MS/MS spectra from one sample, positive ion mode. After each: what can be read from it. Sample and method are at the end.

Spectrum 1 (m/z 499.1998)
104.1083/76; 184.0735/237; 185.0788/114; 186.0761/132; 187.0144/70; 250.9847/483 <C5H10NaO6P2+>; 393.1767/223; 457.1516/2908 <C19H32NaO7P2+ (C3H6 lost)>; 481.3351/86; 499.1985/10000 <C22H38NaO7P2+ (precursor)>
-> Ion formula probably C22H38NaO7P2+. This ion alone may not settle the call. Retention time: 1.7 min.

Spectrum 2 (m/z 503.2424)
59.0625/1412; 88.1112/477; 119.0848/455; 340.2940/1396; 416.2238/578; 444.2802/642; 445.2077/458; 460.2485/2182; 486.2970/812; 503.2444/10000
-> Low-mass fragments fit 119.0848 C9H11+, 88.1112 C5H14N+. Retention time: 1.7 min.

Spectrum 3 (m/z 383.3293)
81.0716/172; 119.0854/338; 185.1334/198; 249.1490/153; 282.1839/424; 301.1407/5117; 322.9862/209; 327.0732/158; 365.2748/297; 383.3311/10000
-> Ion formula probably C27H43O+. This spectrum alone may not be enough to confirm it. Retention time: 1.7 min.

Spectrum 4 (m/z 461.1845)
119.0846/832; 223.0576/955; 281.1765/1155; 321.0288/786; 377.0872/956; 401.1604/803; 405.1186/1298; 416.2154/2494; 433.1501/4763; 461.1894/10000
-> Low-mass fragments fit 119.0846 C9H11+. Retention time: 1.7 min.

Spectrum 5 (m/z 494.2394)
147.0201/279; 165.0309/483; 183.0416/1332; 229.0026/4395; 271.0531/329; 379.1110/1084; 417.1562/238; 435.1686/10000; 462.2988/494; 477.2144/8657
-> Tentative formulas, best first: C25H37ClN3O5+ (score 0.08, explains 70%). Retention time: 1.7 min.

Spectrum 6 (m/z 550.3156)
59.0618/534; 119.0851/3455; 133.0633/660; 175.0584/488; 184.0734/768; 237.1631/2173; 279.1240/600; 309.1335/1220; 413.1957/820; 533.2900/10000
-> Mass differences fit NH3 to 533.2900. Low-mass fragments fit 119.0851 C9H11+. Tentative formulas, best first: C25H48N3O8S+ (score 0.19, explains 88%). Retention time: 1.7 min.

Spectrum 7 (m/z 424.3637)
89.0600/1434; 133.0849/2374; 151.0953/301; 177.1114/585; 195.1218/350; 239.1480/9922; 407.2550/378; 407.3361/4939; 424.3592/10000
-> Mass differences fit NH3 to 407.3361. Low-mass fragments fit 89.0600 C4H9O2+. Retention time: 1.7 min.

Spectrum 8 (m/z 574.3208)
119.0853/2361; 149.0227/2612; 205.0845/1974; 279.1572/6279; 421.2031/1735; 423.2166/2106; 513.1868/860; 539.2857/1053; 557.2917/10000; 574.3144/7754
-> Mass differences fit NH3 to 557.2917. Low-mass fragments fit 119.0853 C9H11+. Retention time: 1.7 min.

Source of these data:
Organism or sample type: Mus musculus
Study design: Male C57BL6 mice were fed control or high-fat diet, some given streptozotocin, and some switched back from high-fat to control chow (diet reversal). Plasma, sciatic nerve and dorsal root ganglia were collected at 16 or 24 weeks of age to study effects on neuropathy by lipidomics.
Sample: treatment: high-fat diet plus streptozotocin, diet reversed to control; time: 24 weeks of age; strain: C57BL/6; material: sciatic nerve
Project: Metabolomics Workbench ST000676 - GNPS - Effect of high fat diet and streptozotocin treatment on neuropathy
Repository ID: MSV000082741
